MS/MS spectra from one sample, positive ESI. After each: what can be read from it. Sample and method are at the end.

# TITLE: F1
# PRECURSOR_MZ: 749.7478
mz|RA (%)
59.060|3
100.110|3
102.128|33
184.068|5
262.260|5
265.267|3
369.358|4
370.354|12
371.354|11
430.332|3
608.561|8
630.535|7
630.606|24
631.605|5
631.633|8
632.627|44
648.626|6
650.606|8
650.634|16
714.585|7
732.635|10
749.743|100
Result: Candidate ion formulas, none certain: C48H97N2O3+ (score 0.09, explains 34%). Low-mass fragments fit 102.128 C6H16N+, 59.060 C2H7N2+. RT 8.5 min.

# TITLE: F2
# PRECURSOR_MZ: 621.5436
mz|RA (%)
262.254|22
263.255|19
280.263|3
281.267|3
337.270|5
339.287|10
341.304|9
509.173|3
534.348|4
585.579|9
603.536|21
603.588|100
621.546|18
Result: Best ion formula, uncertain: C39H73O5+. Much of the strong signal is not assigned to this ion. RT 8.1 min.

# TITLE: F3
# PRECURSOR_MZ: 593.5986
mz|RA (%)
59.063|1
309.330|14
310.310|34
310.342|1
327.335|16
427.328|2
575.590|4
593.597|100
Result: [M+H]+ of C38H76N2O2; probably CCCCCCCCCCCCCCCCCC(=O)NCCNC(=O)CCCCCCCCCCCCCCCCC or a near isomer. RT 8.2 min.
Peak assignments: m/z 310.310 C20H40NO+; m/z 327.335 C20H43N2O+; m/z 575.590 C38H75N2O+ loss of H2O; m/z 593.597 C38H77N2O2+ (precursor)
Candidates for C38H76N2O2 [M+H]+, with the chance of each: CCCCCCCCCCCCCCCCCC(=O)NCCNC(=O)CCCCCCCCCCCCCCCCC, p=0.74; something else, p=0.26

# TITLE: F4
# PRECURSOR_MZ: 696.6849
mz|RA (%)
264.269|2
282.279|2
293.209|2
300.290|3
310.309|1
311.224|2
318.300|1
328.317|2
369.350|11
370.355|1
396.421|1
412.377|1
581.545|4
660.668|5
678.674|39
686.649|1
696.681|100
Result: Tentatively the lipid Cer 44:0;O3 (C44H89NO4, [M+H]+). RT 9.1 min.
Peak assignments: m/z 264.269 C18H34N+; m/z 282.279 C18H36NO+; m/z 300.290 C18H38NO2+; m/z 369.350 C27H45+; m/z 660.668 C44H86NO2+ loss of 2 H2O; m/z 678.674 C44H88NO3+ loss of H2O; m/z 696.681 C44H90NO4+ (precursor)

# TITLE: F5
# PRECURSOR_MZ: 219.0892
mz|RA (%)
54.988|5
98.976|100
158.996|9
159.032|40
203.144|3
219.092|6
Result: Reads as metal adduct ion. RT 9.0 min.

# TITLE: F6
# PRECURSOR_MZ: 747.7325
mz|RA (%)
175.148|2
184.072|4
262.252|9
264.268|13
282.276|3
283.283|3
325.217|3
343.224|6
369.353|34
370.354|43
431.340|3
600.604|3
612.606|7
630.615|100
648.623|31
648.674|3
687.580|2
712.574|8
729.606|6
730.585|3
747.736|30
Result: Tentatively the lipid Cer 48:3;O2 (C48H91NO3, [M+NH4]+). RT 8.5 min.
Peak assignments: m/z 262.252 C18H32N+; m/z 264.268 C18H34N+; m/z 369.353 C27H45+; m/z 630.615 C42H80NO2+; m/z 747.736 C48H95N2O3+ (precursor)

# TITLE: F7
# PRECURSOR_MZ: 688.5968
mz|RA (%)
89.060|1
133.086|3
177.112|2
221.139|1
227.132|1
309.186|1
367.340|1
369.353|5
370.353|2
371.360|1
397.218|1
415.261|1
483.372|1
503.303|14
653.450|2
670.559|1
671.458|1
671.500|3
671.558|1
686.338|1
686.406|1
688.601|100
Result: Low-mass fragments fit 133.086 C6H13O3+, 89.060 C4H9O2+. RT 8.9 min.

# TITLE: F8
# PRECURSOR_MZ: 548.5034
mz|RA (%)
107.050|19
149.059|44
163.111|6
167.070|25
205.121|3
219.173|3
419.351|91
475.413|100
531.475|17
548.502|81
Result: [M+NH4]+ of C35H62O3; probably Irganox 1076, CCCCCCCCCCCCCCCCCCOC(=O)CCc1cc(C(C)(C)C)c(O)c(C(C)(C)C)c1 or a near isomer. Class: Fatty Acyls. RT 8.1 min.
Peak assignments: m/z 107.050 C7H7O+; m/z 149.059 C9H9O2+; m/z 163.111 C11H15O+; m/z 167.070 C9H11O3+; m/z 419.351 C27H47O3+; m/z 475.413 C31H55O3+ loss of C4H11N; m/z 531.475 C35H63O3+ loss of NH3; m/z 548.502 C35H66NO3+ (precursor)
Candidates for C35H62O3 [M+NH4]+, with the chance of each: Irganox 1076, CCCCCCCCCCCCCCCCCCOC(=O)CCc1cc(C(C)(C)C)c(O)c(C(C)(C)C)c1, p=0.39; octadecyl 3-(2,3-ditert-butyl-4-hydroxyphenyl)propanoate, CCCCCCCCCCCCCCCCCCOC(=O)CCc1ccc(O)c(C(C)(C)C)c1C(C)(C)C, p=0.03; something else, p=0.58

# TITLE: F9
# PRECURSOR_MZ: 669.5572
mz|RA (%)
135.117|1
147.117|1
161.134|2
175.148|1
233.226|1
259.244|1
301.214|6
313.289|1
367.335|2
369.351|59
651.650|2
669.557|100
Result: [M+H]+ of C47H72O2; a weak lead is CC(C=CC1=C(C)CCCC1(C)C)=CC=CC(C)=CC(=O)OC1CCC2(C)C(=CCC3C2CCC2(C)C(C(C)CCCC(C)C)CCC32)C1 or something close to it. RT 9.0 min.
Peak assignments: m/z 301.214 C20H29O2+; m/z 369.351 C27H45+; m/z 669.557 C47H73O2+ (precursor)
Candidates for C47H72O2 [M+H]+, with the chance of each: CC(C=CC1=C(C)CCCC1(C)C)=CC=CC(C)=CC(=O)OC1CCC2(C)C(=CCC3C2CCC2(C)C(C(C)CCCC(C)C)CCC32)C1, p=0.26; CC(C=CC1=C(C)CCCC1(C)C)=CC=CC(C)=CC(=O)OC1CCC2(C)C(=CCC3C4CC(C(C)CCCC(C)C)CC4(C)CCC32)C1, p=0.11; something else, p=0.63

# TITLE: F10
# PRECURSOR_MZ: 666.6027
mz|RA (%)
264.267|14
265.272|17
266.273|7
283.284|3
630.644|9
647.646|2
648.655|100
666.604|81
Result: Composition C41H80NO5+; not identified further. This ion alone may not settle the call. RT 9.1 min.

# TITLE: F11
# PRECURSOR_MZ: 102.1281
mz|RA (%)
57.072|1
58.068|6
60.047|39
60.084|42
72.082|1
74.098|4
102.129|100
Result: Best ion formula, uncertain: C6H16N+. RT 8.5 min.

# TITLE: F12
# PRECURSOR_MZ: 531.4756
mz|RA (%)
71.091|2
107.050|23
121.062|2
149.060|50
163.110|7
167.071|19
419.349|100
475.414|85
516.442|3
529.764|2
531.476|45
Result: Best ion formula, uncertain: C35H63O3+. Class: Fatty Acyls. RT 8.2 min.
Peak assignments: m/z 107.050 C7H7O+; m/z 149.060 C9H9O2+; m/z 167.071 C9H11O3+; m/z 475.414 C31H55O3+ loss of C4H8; m/z 531.476 C35H63O3+ (precursor)

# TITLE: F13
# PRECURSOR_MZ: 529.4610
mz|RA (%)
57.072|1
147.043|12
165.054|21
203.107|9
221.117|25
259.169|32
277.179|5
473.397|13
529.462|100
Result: [M+H]+ of C35H60O3; a weak lead is CCCCCCCCCCCCCCCCCCOC(=O)C=Cc1cc(C(C)(C)C)c(O)c(C(C)(C)C)c1 or something close to it. RT 8.4 min.
Peak assignments: m/z 147.043 C9H7O2+; m/z 165.054 C9H9O3+; m/z 203.107 C13H15O2+; m/z 221.117 C13H17O3+; m/z 259.169 C17H23O2+; m/z 277.179 C17H25O3+; m/z 473.397 C31H53O3+ loss of C4H8; m/z 529.462 C35H61O3+ (precursor)
Candidates for C35H60O3 [M+H]+, with the chance of each: CCCCCCCCCCCCCCCCCCOC(=O)C=Cc1cc(C(C)(C)C)c(O)c(C(C)(C)C)c1, p=0.69; something else, p=0.31

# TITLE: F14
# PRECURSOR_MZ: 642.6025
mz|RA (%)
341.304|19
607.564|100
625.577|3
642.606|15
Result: Best ion formula, uncertain: C39H80NO5+. RT 8.9 min.
Peak assignments: m/z 341.304 C21H41O3+; m/z 607.564 C39H75O4+ loss of H2O + NH3; m/z 642.606 C39H80NO5+ (precursor)

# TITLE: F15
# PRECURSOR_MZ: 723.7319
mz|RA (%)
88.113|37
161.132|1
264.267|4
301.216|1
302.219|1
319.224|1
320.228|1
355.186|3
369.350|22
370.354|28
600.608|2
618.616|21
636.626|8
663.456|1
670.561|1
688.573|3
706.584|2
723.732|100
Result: Candidate ion formulas, none certain: C46H95N2O3+ (score 0.44, explains 54%). Low-mass fragments fit 88.113 C5H14N+. RT 8.6 min.

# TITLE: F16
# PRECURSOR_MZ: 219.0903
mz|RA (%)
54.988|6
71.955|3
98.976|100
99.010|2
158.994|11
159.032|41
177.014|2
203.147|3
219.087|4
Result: Reads as metal adduct ion. RT 8.1 min.

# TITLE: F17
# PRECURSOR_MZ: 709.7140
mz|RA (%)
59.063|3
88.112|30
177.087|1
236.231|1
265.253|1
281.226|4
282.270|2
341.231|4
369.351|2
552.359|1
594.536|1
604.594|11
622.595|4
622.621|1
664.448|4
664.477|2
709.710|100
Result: Candidate ion formulas, none certain: C45H93N2O3+ (score 0.09, explains 35%). Low-mass fragments fit 88.112 C5H14N+. RT 8.5 min.

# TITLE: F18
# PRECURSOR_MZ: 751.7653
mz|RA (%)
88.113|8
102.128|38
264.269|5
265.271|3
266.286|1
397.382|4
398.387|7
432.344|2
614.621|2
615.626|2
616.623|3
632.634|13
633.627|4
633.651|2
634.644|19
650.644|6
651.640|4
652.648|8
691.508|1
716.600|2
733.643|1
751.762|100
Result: Candidate ion formulas, none certain: C48H99N2O3+ (score 0.12, explains 57%). Low-mass fragments fit 102.128 C6H16N+, 88.113 C5H14N+. RT 8.8 min.

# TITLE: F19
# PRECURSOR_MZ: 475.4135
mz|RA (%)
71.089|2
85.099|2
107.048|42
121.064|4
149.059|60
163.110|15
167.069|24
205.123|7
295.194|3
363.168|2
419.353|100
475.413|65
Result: [M+H]+ of C31H54O3; a weak lead is octadecyl 3-(3-tert-butyl-4-hydroxyphenyl)propanoate, CCCCCCCCCCCCCCCCCCOC(=O)CCc1ccc(O)c(C(C)(C)C)c1 or something close to it. Class: Fatty Acyls. RT 8.2 min.
Peak assignments: m/z 107.048 C7H7O+; m/z 149.059 C9H9O2+; m/z 205.123 C13H17O2+; m/z 419.353 C27H47O3+ loss of C4H8; m/z 475.413 C31H55O3+ (precursor)
Candidates for C31H54O3 [M+H]+, with the chance of each: octadecyl 3-(3-tert-butyl-4-hydroxyphenyl)propanoate, CCCCCCCCCCCCCCCCCCOC(=O)CCc1ccc(O)c(C(C)(C)C)c1, p=0.58; tetradecyl 3-(3,5-ditert-butyl-4-hydroxyphenyl)propanoate, CCCCCCCCCCCCCCOC(=O)CCc1cc(C(C)(C)C)c(O)c(C(C)(C)C)c1, p=0.06; octadecan-2-yl 3-(3-tert-butyl-4-hydroxyphenyl)propanoate, CCCCCCCCCCCCCCCCC(C)OC(=O)CCc1ccc(O)c(C(C)(C)C)c1, p=0.04; octadecyl 3-(2-tert-butyl-4-hydroxyphenyl)propanoate, CCCCCCCCCCCCCCCCCCOC(=O)CCc1ccc(O)cc1C(C)(C)C, p=0.04; something else, p=0.28

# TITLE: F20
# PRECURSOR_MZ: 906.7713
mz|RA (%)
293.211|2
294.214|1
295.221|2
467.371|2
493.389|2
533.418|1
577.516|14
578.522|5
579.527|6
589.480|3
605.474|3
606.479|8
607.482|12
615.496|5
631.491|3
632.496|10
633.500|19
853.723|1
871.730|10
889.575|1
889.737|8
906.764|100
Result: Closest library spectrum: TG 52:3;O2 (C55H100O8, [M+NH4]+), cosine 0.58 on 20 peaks; too weak to name it. RT 9.0 min.

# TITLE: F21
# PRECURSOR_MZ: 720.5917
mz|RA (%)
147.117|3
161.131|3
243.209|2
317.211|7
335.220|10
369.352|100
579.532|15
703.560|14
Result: [M+NH4]+ of C47H74O4; best candidate, uncertain: CCCCCC(O)C=CC1C(=O)C=CC1CC=CCCCC(=O)OC1CCC2(C)C(=CCC3C2CCC2(C)C(C(C)CCCC(C)C)CCC32)C1. Class: Steroids and steroid derivatives. RT 8.8 min.
Peak assignments: m/z 317.211 C20H29O3+; m/z 335.220 C20H31O4+; m/z 369.352 C27H45+; m/z 579.532 C37H71O4+
Candidates for C47H74O4 [M+NH4]+, with the chance of each: CCCCCC(O)C=CC1C(=O)C=CC1CC=CCCCC(=O)OC1CCC2(C)C(=CCC3C2CCC2(C)C(C(C)CCCC(C)C)CCC32)C1, p=0.62; something else, p=0.38

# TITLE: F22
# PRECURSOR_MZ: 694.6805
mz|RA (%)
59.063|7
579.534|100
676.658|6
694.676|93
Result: Reads as inorganic or metal-containing ion. RT 8.7 min.

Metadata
Source: Rattus norvegicus
Study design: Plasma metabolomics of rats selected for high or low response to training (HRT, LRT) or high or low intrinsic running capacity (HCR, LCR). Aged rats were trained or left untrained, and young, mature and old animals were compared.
Sex: Female
Strain: high responder to training (HRT)
Method: RP LC-QTOF
Time: 106 week of age
Material: plasma
Treatment: 8 weeks exercise training
Project: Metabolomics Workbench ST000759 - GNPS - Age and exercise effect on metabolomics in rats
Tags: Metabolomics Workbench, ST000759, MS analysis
